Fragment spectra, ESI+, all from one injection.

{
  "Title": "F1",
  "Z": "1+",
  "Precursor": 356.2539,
  "ions": [[243.1702, 93, "C12H23N2O3+ (C6H11NO lost)"], [239.1745, 16], [219.1071, 23], [211.1805, 35, "C12H23N2O+ (C6H11NO3 lost)"], [197.1649, 28, "C11H21N2O+ (C7H13NO3 lost)"], [154.1591, 100, "C10H20N+"], [98.0969, 35, "C6H12N+"], [91.0579, 14], [86.0967, 26, "C5H12N+"], [69.0704, 15, "C5H9+"]]
}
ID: Ion C18H34N3O4+, likely [M+H]+ of C18H33N3O4; structure open. Class: Carboxylic acids and derivatives. Confidence 0.78. RT = 2.0 min

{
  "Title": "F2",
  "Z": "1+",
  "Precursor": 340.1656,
  "ions": [[340.1660, 46, "precursor"], [317.0586, 13], [303.3132, 5], [234.1238, 100, "C12H16N3O2+ (C7H6O lost)"], [233.1155, 16], [195.1498, 11], [177.1026, 4, "C10H13N2O+ (C9H9NO2 lost)"], [168.0531, 4], [107.0494, 15, "C7H7O+"], [70.0658, 8, "C4H8N+"]]
}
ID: Ion C19H22N3O3+, likely [M+H]+ of C19H21N3O3; structure open. Confidence 0.77. RT = 2.1 min

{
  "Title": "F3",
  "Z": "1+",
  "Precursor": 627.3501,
  "ions": [[383.2281, 38], [303.3228, 9], [286.1759, 21, "C11H22N6O3+•"], [245.1280, 9], [229.1548, 83, "C11H21N2O3+"], [217.1339, 22, "C13H17N2O+"], [183.1488, 7, "C10H19N2O+"], [155.0813, 43, "C7H11N2O2+"], [127.0866, 20, "C6H11N2O+"], [70.0658, 100, "C4H8N+"]]
}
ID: [M+H]+ of C32H46N6O7; probably Isoleucine, L-prolyl-phenylalanyl-prolylglycyl-prolyl-, CCC(C)C(NC(=O)C1CCCN1C(=O)CNC(=O)C1CCCN1C(=O)C(Cc1ccccc1)NC(=O)C1CCCN1)C(=O)O or a near isomer. Class: Polypeptides. Confidence 0.74. RT = 2.1 min.
Possible structures for C32H46N6O7 [M+H]+ (probability): 0.74 Isoleucine, L-prolyl-phenylalanyl-prolylglycyl-prolyl-, CCC(C)C(NC(=O)C1CCCN1C(=O)CNC(=O)C1CCCN1C(=O)C(Cc1ccccc1)NC(=O)C1CCCN1)C(=O)O; 0.26 none of these

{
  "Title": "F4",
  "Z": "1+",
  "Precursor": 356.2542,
  "ions": [[243.1703, 81, "C12H23N2O3+ (C6H11NO lost)"], [239.1748, 15], [219.1135, 9], [211.1807, 32, "C12H23N2O+ (C6H11NO3 lost)"], [197.1648, 31, "C11H21N2O+ (C7H13NO3 lost)"], [154.1590, 100, "C10H20N+"], [98.0967, 31, "C6H12N+"], [86.0969, 28, "C5H12N+"], [72.0814, 8, "C4H10N+"], [69.0704, 10, "C5H9+"]]
}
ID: Ion C18H34N3O4+, likely [M+H]+ of C18H33N3O4; structure open. Confidence 0.79. RT = 2.1 min

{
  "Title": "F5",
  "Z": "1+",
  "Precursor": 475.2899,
  "ions": [[475.2892, 100, "precursor"], [376.2209, 95, "C18H31N3NaO4+ (C5H9NO lost)"], [348.1548, 7, "C15H23N3NaO5+ (C8H17N lost)"], [303.3173, 7], [294.1414, 17], [279.1671, 40, "C10H23N4O5+ (C13H17Na lost)"], [195.0744, 12, "C7H12N2NaO3+"], [133.0712, 7], [86.0968, 13, "C5H12N+"], [70.0658, 24, "C4H8N+"]]
}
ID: Ion C23H40N4NaO5+, likely [M+Na]+ of C23H40N4O5; structure open. Confidence 0.86. RT = 2.1 min

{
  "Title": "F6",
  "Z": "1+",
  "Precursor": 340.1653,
  "ions": [[340.1666, 52, "precursor"], [234.1236, 100, "C12H16N3O2+ (C7H6O lost)"], [233.1161, 13, "C12H15N3O2+•"], [195.1490, 16], [168.0533, 5], [107.0495, 17, "C7H7O+"], [98.0967, 4, "C6H12N+"], [70.0658, 12, "C4H8N+"]]
}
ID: Ion C19H22N3O3+, likely [M+H]+ of C19H21N3O3; structure open. Confidence 0.78. RT = 2.2 min

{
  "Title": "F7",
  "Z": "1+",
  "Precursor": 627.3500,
  "ions": [[383.2288, 39, "C18H31N4O5+"], [286.1758, 22, "C11H22N6O3+•"], [245.1283, 10, "C14H17N2O2+"], [229.1546, 75, "C11H21N2O3+"], [217.1337, 19, "C13H17N2O+"], [183.1488, 5, "C10H19N2O+"], [155.0815, 37, "C7H11N2O2+"], [127.0867, 19, "C6H11N2O+"], [120.0813, 5, "C8H10N+"], [70.0658, 100, "C4H8N+"]]
}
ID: [M+H]+ of C32H46N6O7; probably Isoleucine, L-prolyl-phenylalanyl-prolylglycyl-prolyl-, CCC(C)C(NC(=O)C1CCCN1C(=O)CNC(=O)C1CCCN1C(=O)C(Cc1ccccc1)NC(=O)C1CCCN1)C(=O)O or a near isomer. Class: Polypeptides. Confidence 0.74. RT = 2.2 min.
Possible structures for C32H46N6O7 [M+H]+ (probability): 0.74 Isoleucine, L-prolyl-phenylalanyl-prolylglycyl-prolyl-, CCC(C)C(NC(=O)C1CCCN1C(=O)CNC(=O)C1CCCN1C(=O)C(Cc1ccccc1)NC(=O)C1CCCN1)C(=O)O; 0.26 none of these

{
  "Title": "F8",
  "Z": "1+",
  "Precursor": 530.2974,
  "ions": [[303.3393, 6], [286.1748, 5], [229.1546, 67, "C11H21N2O3+"], [217.1339, 9, "C13H17N2O+"], [155.0816, 38, "C7H11N2O2+"], [127.0867, 30, "C6H11N2O+"], [120.0810, 16, "C8H10N+"], [86.0965, 5, "C5H12N+"], [70.0658, 100, "C4H8N+"]]
}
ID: [M+H]+ of C27H39N5O6; a weak lead is CCC(C)C(NC(=O)C1CCCN1C(=O)CNC(=O)C1CCCN1C(=O)C(N)Cc1ccccc1)C(=O)O or something close to it. Class: Polypeptides. Confidence 0.53. RT = 2.2 min.
Possible structures for C27H39N5O6 [M+H]+ (probability): 0.40 CCC(C)C(NC(=O)C1CCCN1C(=O)CNC(=O)C1CCCN1C(=O)C(N)Cc1ccccc1)C(=O)O; 0.04 CC(C)CC(NC(=O)C1CCCN1C(=O)CNC(=O)C1CCCN1C(=O)C(N)Cc1ccccc1)C(=O)O (in silico); 0.56 none of these

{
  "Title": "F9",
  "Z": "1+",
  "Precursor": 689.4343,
  "ions": [[461.2876, 6, "C23H37N6O4+"], [251.1500, 38], [229.1547, 100, "C11H21N2O3+"], [223.1556, 45], [211.1442, 10, "C11H19N2O2+"], [183.1491, 13, "C10H19N2O+"], [178.1339, 17, "C10H16N3+"], [110.0715, 54, "C5H8N3+"], [86.0969, 6, "C5H12N+"], [70.0657, 55, "C4H8N+"]]
}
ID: [M+H]+ of C34H56N8O7; a weak lead is CC(C)CC(NC(=O)C1CCCN1C(=O)C(CC(C)C)NC(=O)C1CCCN1C(=O)C(CC(C)C)NC(=O)C(N)Cc1cnc[nH]1)C(=O)O or something close to it. Confidence 0.51. RT = 2.2 min.
Possible structures for C34H56N8O7 [M+H]+ (probability): 0.31 CC(C)CC(NC(=O)C1CCCN1C(=O)C(CC(C)C)NC(=O)C1CCCN1C(=O)C(CC(C)C)NC(=O)C(N)Cc1cnc[nH]1)C(=O)O; 0.04 CC(C)CC(N)C(=O)NC(Cc1cnc[nH]1)C(=O)NC(CC(C)C)C(=O)N1CCCC1C(=O)NC(CC(C)C)C(=O)N1CCCC1C(=O)O; 0.65 none of these

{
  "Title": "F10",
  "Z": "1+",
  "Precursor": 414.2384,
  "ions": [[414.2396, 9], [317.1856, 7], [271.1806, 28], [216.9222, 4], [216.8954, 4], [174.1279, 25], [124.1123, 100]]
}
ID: Ranked ion formulas (unconfirmed): C23H32N3O4+, score 0.81; C19H38NNaO5P+, score 0.09. If right, neutral C23H31N3O4, [M+H]+. Assuming C23H32N3O4+: assigned ions: 271.1806 C17H23N2O+, 174.1279 C12H16N+, 124.1123 C8H14N+. RT = 2.2 min

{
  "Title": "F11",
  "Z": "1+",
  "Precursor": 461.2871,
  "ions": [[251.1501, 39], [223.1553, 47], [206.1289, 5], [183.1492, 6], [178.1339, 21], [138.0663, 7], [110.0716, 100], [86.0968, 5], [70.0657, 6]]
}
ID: By mass alone: 138.0663 C6H8N3O+, 110.0716 C5H8N3+, 86.0968 C5H12N+, 70.0657 C4H8N+. RT = 2.2 min

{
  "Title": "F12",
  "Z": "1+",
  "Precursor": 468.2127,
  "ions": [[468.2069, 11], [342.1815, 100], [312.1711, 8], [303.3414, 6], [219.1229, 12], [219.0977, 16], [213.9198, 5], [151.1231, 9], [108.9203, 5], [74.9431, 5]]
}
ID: Ranked ion formulas (unconfirmed): C25H30N3O6+, score 0.72. If right, neutral C25H29N3O6, [M+H]+. Assuming C25H30N3O6+: assigned ions: 342.1815 C19H24N3O3+, 312.1711 C18H22N3O2+, 219.1229 C10H19O5+, 219.0977 C8H15N2O5+, 151.1231 C9H15N2+. RT = 2.2 min

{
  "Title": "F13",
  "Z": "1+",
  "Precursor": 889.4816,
  "ions": [[383.2285, 54, "C17H35O9+"], [286.1756, 13, "C11H22N6O3+•"], [263.1391, 13, "C14H19N2O3+"], [245.1284, 15, "C14H17N2O2+"], [235.1438, 12], [229.1548, 68, "C11H21N2O3+"], [217.1335, 22, "C13H17N2O+"], [155.0812, 27, "C7H11N2O2+"], [136.0757, 12, "C8H10NO+"], [70.0658, 100, "C4H8N+"]]
}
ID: [M+H]+ of C46H64N8O10; a weak lead is CCC(C)C(NC(=O)C1CCCN1C(=O)CNC(=O)C1CCCN1C(=O)C(Cc1ccccc1)NC(=O)C1CCCN1C(=O)C(Cc1ccc(O)cc1)NC(=O)C(N)C(C)C)C(=O)O or something close to it. Class: Carboxylic acids and derivatives. Confidence 0.52. RT = 2.3 min.
Possible structures for C46H64N8O10 [M+H]+ (probability): 0.23 CCC(C)C(NC(=O)C1CCCN1C(=O)CNC(=O)C1CCCN1C(=O)C(Cc1ccccc1)NC(=O)C1CCCN1C(=O)C(Cc1ccc(O)cc1)NC(=O)C(N)C(C)C)C(=O)O; 0.03 CCC(C)C(NC(=O)C1CCCN1C(=O)CNC(=O)C1CCCN1C(=O)C(Cc1ccccc1)NC(=O)C1CCCN1C(=O)C(NC(=O)C(N)Cc1ccc(O)cc1)C(C)C)C(=O)O (in silico); 0.74 none of these

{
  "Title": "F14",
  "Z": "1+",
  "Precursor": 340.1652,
  "ions": [[340.1666, 49, "precursor"], [234.1236, 100, "C12H16N3O2+ (C7H6O lost)"], [233.1160, 13, "C12H15N3O2+•"], [168.0532, 4], [107.0495, 16, "C7H7O+"], [70.0656, 4, "C4H8N+"]]
}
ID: Ion C19H22N3O3+, likely [M+H]+ of C19H21N3O3; structure open. Confidence 0.80. RT = 2.3 min

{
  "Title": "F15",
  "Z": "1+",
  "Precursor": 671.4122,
  "ions": [[473.2760, 64, "C25H37N4O5+ (C10H18N2O2 lost)"], [376.2244, 25, "C20H30N3O4+"], [279.1712, 13, "C15H23N2O3+"], [245.1282, 24, "C14H17N2O2+"], [219.1000, 16, "C9H11N6O+"], [217.1335, 36, "C13H17N2O+"], [126.0545, 12, "C6H8NO2+"], [120.0812, 30, "C8H10N+"], [72.0814, 12, "C4H10N+"], [70.0657, 100, "C4H8N+"]]
}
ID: [M+H]+ of C35H54N6O7; a weak lead is CC(C)CC(NC(=O)C(Cc1ccccc1)NC(=O)C1CCCN1C(=O)C1CCCN1C(=O)C(NC(=O)C(N)C(C)C)C(C)C)C(=O)O or something close to it. Class: Polypeptides. Confidence 0.60. RT = 2.3 min.
Possible structures for C35H54N6O7 [M+H]+ (probability): 0.60 CC(C)CC(NC(=O)C(Cc1ccccc1)NC(=O)C1CCCN1C(=O)C1CCCN1C(=O)C(NC(=O)C(N)C(C)C)C(C)C)C(=O)O; 0.04 CCC(C)C(NC(=O)C(Cc1ccccc1)NC(=O)C1CCCN1C(=O)C1CCCN1C(=O)C(NC(=O)C(N)C(C)C)C(C)C)C(=O)O (in silico); 0.36 none of these

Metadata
Sample origin: Staphylococcus
MS platform: Q Exactive HF
Preparation in this study: Butanol extraction of culture supernatant; LC-MS/MS on Q Exactive HF.
Run details: medium: TSB
Title: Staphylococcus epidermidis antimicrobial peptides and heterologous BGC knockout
Tags: Antimicrobial Peptides, Non-targeted Metabolomics
